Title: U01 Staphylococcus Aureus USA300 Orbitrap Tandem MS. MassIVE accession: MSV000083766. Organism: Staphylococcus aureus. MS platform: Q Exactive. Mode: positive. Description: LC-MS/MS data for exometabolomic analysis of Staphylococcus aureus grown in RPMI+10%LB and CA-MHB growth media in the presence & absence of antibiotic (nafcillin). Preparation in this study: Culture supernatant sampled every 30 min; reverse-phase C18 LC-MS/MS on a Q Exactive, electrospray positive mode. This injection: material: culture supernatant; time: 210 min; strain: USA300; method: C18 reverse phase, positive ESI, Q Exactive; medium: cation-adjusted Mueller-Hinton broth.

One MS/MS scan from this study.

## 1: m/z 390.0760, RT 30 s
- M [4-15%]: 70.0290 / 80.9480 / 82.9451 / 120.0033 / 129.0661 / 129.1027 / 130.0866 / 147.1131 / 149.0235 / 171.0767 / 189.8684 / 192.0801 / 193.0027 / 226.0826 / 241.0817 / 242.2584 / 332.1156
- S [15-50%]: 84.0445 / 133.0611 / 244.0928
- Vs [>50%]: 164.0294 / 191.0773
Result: Formula candidates: C17H16N3O6S+ (score 0.83, explains 86%). Top candidate: [M+H]+ of C17H15N3O6S. If C17H16N3O6S+: main product ions: 226.0826 C9H12N3O4+, 171.0767 C7H11N2O3+, 149.0235 C8H5O3+, 133.0611 C4H9N2O3+, 129.0661 C5H9N2O2+, 84.0445 C4H6NO+, 70.0290 C3H4NO+. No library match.
